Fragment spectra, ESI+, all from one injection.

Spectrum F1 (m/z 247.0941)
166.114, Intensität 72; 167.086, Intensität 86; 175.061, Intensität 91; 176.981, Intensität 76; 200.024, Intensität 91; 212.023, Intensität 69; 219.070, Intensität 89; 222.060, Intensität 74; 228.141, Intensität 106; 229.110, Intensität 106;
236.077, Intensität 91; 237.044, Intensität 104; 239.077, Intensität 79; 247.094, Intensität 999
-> Tentative composition C12H16NaO4+. A better scan would help confirm this. Eluted at 2.9 min.

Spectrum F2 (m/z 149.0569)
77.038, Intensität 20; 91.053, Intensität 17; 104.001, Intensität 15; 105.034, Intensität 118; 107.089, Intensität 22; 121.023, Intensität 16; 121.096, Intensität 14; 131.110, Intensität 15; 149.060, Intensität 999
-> Low-mass fragments fit 77.038 C6H5+. No formula scored well. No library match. Eluted at 2.9 min.

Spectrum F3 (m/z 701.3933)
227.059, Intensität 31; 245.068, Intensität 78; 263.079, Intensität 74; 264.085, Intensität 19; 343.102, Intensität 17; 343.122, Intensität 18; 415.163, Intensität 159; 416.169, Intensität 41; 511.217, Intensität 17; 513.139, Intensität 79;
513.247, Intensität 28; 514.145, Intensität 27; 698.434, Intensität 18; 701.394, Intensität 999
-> Tentative composition C30H62NaO16+. Another ion of the same compound would help confirm this. Eluted at 3.0 min.

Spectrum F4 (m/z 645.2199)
149.059, Intensität 44 = C9H9O2+; 181.049, Intensität 999 = C9H9O4+; 182.054, Intensität 62; 199.066, Intensität 76; 267.159, Intensität 113 = C15H23O4+; 302.100, Intensität 51; 303.123, Intensität 170 = C17H19O5+; 313.095, Intensität 74; 315.121, Intensität 43 = C18H19O5+; 325.090, Intensität 65 = C15H17O8+;
335.086, Intensität 75; 343.102, Intensität 185 = C15H19O9+; 344.104, Intensität 44; 403.072, Intensität 56
-> Tentative composition C32H37O14+. A better scan would help confirm this. Eluted at 2.8 min.

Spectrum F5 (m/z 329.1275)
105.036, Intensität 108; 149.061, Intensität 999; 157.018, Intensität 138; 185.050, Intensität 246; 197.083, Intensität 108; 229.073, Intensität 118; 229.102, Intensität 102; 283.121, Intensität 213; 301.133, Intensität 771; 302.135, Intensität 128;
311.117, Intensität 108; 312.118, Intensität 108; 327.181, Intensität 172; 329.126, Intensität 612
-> Tentative composition C21H17N2O2+. A better scan would help confirm this. Eluted at 2.9 min.

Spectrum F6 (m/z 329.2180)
116.069, Intensität 131; 127.113, Intensität 46; 137.095, Intensität 44 = C9H13O+; 149.037, Intensität 55; 149.059, Intensität 552 = C9H9O2+; 151.042, Intensität 46; 155.107, Intensität 205 = C9H15O2+; 158.090, Intensität 61; 163.076, Intensität 52; 175.116, Intensität 139;
293.215, Intensität 44; 310.223, Intensität 46; 312.197, Intensität 83; 329.219, Intensität 999 = C15H29N4O4+ (precursor)
-> Tentative composition C15H29N4O4+. A better scan would help confirm this. Eluted at 2.7 min.

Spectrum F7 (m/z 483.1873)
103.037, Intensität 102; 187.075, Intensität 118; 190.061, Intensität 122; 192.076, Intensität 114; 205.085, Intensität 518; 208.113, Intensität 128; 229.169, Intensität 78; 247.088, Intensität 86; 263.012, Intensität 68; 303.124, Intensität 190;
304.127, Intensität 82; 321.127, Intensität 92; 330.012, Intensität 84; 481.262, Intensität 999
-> Precursor loses C6H12O6 to 303.124. No formula scored well. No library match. Eluted at 2.6 min.

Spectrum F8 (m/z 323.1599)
83.052, Intensität 57; 100.068, Intensität 57; 105.033, Intensität 67 = C7H5O+; 124.073, Intensität 242; 136.076, Intensität 92 = C8H10NO+; 137.079, Intensität 107; 164.071, Intensität 445 = C9H10NO2+; 175.111, Intensität 57 = C12H15O+; 182.080, Intensität 999 = C9H12NO3+; 183.089, Intensität 81;
277.223, Intensität 55; 279.085, Intensität 89; 307.154, Intensität 59; 321.135, Intensität 165
-> C16H23N2O5+; most likely C16H22N2O5 as [M+H]+. No structure assigned. Eluted at 2.6 min.

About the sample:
Organism: Homo sapiens
Instrument: maXis
Study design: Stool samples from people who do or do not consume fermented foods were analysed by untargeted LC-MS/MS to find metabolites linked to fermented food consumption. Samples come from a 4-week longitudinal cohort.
Material: feces
Dataset: Danone fermentation study
